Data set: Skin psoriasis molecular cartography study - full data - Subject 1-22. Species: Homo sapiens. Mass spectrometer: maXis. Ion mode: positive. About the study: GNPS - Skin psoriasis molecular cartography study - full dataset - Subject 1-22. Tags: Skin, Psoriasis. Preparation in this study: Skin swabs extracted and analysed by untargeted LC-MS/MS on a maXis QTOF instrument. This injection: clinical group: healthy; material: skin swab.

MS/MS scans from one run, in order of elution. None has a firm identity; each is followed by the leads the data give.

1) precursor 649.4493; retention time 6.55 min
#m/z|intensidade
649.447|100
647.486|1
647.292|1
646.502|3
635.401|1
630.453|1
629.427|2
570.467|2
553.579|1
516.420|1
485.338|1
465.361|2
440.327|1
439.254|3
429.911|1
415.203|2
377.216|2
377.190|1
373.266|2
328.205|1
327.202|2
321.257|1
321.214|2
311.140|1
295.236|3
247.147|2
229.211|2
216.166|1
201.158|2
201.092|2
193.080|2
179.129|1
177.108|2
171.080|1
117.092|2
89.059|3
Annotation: Best ion formula, uncertain: C32H66NaO11+. This ion alone may not settle the call.

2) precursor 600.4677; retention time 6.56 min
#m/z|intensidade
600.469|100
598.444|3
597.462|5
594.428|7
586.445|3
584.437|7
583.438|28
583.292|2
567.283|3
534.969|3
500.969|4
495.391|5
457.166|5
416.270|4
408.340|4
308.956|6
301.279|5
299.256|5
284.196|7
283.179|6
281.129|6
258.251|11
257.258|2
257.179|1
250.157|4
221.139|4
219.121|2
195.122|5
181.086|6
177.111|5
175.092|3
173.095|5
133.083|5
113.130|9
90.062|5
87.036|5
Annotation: Best ion formula, uncertain: C30H66NO10+.

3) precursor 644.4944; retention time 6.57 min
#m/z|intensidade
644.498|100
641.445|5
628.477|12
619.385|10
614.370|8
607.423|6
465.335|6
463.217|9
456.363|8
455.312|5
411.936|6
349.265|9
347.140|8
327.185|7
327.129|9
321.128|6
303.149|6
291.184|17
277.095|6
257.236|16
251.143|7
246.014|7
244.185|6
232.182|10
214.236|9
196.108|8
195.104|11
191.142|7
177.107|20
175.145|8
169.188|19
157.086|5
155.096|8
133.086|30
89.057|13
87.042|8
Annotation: Best ion formula, uncertain: C32H70NO11+.

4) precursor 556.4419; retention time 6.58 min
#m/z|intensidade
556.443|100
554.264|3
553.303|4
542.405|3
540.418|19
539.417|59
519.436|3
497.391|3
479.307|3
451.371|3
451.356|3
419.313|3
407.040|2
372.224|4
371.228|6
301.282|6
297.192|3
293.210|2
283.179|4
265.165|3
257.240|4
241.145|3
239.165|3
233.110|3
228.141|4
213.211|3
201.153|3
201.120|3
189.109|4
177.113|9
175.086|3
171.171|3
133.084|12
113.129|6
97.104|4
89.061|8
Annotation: C28H62NO9+; most likely C28H58O9 as [M+NH4]+. No structure assigned. A better scan would help confirm this. Estimated probability 0.88.
Possible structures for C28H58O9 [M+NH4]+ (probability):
- Octaethylene glycol monododecyl ether, CCCCCCCCCCCCOCCOCCOCCOCCOCCOCCOCCOCCO 0.38
- none of these 0.62
Assigned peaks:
- m/z 89.061 C4H9O2+
- m/z 177.113 C8H17O4+
- m/z 239.165 C14H23O3+
- m/z 241.145 C13H21O4+
- m/z 265.165 C12H25O6+
- m/z 293.210 C18H29O3+
- m/z 297.192 C13H29O7+
- m/z 371.228 C16H35O9+
- m/z 372.224 C15H34NO9+
- m/z 539.417 C28H59O9+ (loss of NH3)
- m/z 556.443 precursor

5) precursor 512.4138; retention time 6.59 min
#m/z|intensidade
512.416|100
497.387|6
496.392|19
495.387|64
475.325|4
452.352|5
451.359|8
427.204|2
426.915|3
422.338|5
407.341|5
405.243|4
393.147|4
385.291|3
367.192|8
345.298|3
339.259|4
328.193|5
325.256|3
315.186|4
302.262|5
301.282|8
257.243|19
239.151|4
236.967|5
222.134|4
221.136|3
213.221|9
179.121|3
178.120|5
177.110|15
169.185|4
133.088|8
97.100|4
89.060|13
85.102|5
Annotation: Tentatively Dodecylheptaglycol, CCCCCCCCCCCCOCCOCCOCCOCCOCCOCCOCCO or a related isomer (C26H54O8, [M+NH4]+). Class: Organooxygen compounds. A better scan would help confirm this. Estimated probability 0.63.
Possible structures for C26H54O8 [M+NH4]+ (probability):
- Dodecylheptaglycol, CCCCCCCCCCCCOCCOCCOCCOCCOCCOCCOCCO 0.63
- none of these 0.37
Assigned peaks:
- m/z 85.102 C6H13+
- m/z 89.060 C4H9O2+
- m/z 97.100 C7H13+
- m/z 213.221 C14H29O+
- m/z 222.134 C9H20NO5+
- m/z 495.387 C26H55O8+ (loss of NH3)
- m/z 512.416 precursor

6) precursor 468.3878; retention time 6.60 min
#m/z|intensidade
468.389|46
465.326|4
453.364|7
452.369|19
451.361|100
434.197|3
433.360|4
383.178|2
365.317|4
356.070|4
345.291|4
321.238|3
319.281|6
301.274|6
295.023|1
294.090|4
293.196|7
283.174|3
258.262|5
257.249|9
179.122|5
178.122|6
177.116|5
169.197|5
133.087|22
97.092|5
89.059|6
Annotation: C24H54NO7+; most likely C24H50O7 as [M+NH4]+. No structure assigned. A better scan would help confirm this. Estimated probability 0.70.
Possible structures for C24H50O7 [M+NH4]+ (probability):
- Hexaethylene glycol monododecyl ether, CCCCCCCCCCCCOCCOCCOCCOCCOCCOCCO 0.24
- none of these 0.76
Assigned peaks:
- m/z 178.122 C11H16NO+
- m/z 451.361 C24H51O7+ (loss of NH3)
- m/z 468.389 precursor

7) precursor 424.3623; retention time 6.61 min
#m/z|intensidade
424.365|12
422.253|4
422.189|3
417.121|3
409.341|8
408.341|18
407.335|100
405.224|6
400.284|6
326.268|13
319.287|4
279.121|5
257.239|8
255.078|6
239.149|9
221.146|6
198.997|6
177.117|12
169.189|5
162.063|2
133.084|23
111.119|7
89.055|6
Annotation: Tentatively Laureth-5, CCCCCCCCCCCCOCCOCCOCCOCCOCCO or a related isomer (C22H46O6, [M+NH4]+). Class: Organooxygen compounds. Estimated probability 0.62.
Possible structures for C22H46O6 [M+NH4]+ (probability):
- Laureth-5, CCCCCCCCCCCCOCCOCCOCCOCCOCCO 0.62
- CC(C)CCCCCCCCCOCCOCCOCCOCCOCCO 0.04
- CCCCCC(C)CCCCCOCCOCCOCCOCCOCCO 0.03
- CCCCCCC(C)CCCCOCCOCCOCCOCCOCCO 0.03
- none of these 0.28
Assigned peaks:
- m/z 239.149 C10H23O6+
- m/z 326.268 C19H36NO3+ (loss of C3H14O3)
- m/z 407.335 C22H47O6+ (loss of NH3)
- m/z 424.365 precursor

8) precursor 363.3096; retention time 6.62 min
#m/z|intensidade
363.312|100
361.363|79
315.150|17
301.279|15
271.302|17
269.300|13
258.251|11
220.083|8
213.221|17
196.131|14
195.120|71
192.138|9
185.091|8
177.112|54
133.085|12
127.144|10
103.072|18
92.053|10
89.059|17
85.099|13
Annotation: Composition C20H43O5+; not identified further.

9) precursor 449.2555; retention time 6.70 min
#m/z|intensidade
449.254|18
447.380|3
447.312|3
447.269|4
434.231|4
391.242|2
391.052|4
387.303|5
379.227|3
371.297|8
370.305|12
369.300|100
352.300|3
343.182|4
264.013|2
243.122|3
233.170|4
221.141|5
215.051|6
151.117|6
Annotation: Composition C20H42NaO7S+; not identified further. A better scan would help confirm this.

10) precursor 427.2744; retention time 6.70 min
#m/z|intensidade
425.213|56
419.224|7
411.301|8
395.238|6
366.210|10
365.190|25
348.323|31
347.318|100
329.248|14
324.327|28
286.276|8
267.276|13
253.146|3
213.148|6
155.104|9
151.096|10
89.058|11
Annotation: Best ion formula, uncertain: C20H43O7S+. A better scan would help confirm this.

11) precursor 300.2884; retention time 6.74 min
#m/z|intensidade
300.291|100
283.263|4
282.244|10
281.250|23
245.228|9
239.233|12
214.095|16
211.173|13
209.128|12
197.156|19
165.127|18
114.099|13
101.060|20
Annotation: Composition C18H38NO2+; not identified further. A better scan would help confirm this.

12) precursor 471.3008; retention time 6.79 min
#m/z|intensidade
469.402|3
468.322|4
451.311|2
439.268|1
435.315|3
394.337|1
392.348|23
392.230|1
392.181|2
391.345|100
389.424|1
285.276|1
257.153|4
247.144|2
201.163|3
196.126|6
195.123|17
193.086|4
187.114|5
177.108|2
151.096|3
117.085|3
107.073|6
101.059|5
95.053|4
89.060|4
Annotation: Best ion formula, uncertain: C22H47O8S+. A better scan would help confirm this.

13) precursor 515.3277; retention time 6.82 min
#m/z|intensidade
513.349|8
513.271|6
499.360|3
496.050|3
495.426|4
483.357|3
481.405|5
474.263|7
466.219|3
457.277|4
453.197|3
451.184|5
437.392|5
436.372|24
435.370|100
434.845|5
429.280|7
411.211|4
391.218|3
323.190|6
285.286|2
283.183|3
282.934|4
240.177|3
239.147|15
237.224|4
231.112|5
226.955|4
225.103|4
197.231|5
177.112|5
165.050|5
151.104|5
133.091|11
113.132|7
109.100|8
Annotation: Best ion formula, uncertain: C24H51O9S+. A better scan would help confirm this. Estimated probability 0.71.
Possible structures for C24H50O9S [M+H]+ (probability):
- CCCCCCCCCCCCCCOCCOCCOCCOCCOCCOS(=O)(=O)O 0.27
- CCCCCCCCCCOCCCOCCCOCCCOCCCOCCOS(=O)(=O)O 0.08
- none of these 0.65
Assigned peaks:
- m/z 113.132 C8H17+
- m/z 177.112 C8H17O4+
- m/z 323.190 C15H31O5S+
- m/z 435.370 C24H51O6+ (loss of SO3)

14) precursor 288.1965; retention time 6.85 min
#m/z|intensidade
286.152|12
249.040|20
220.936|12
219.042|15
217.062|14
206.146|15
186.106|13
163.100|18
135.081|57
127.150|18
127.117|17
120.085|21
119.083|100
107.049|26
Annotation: Best ion formula, uncertain: C18H26NO2+. Some main peaks are unassigned, so the spectrum may be mixed.

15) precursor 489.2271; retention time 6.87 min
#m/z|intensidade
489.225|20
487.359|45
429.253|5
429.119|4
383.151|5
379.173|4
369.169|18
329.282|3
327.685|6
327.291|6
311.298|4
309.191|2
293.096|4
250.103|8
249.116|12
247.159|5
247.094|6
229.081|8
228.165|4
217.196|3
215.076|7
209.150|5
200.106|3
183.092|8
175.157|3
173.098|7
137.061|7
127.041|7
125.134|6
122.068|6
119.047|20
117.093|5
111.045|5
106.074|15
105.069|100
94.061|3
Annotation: Best ion formula, uncertain: C30H33O6+. This ion alone may not settle the call. Estimated probability 0.90.
Assigned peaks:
- m/z 105.069 C8H9+
- m/z 111.045 C6H7O2+
- m/z 369.169 C22H25O5+
- m/z 383.151 C22H23O6+
- m/z 489.225 precursor

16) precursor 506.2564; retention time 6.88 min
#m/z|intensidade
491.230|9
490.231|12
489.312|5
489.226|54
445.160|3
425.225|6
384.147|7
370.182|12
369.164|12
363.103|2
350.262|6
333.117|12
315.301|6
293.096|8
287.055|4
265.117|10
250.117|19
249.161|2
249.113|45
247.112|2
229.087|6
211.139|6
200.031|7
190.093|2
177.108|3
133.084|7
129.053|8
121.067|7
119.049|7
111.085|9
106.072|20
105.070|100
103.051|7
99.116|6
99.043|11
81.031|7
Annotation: C30H36NO6+; most likely C30H32O6 as [M+NH4]+. No structure assigned. Estimated probability 0.87.
Possible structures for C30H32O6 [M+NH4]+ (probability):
- Cc1ccc(C2OCC(C3OC(c4ccc(C)cc4)OC4COC(c5ccc(C)cc5)OC43)O2)cc1 0.21
- none of these 0.79
Assigned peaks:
- m/z 99.043 C5H7O2+
- m/z 99.116 C7H15+
- m/z 105.070 C8H9+
- m/z 119.049 C8H7O+
- m/z 129.053 C6H9O3+
- m/z 229.087 C14H13O3+
- m/z 249.113 C14H17O4+
- m/z 370.182 C25H24NO2+
- m/z 384.147 C21H22NO6+
- m/z 489.226 C30H33O6+ (loss of NH3)
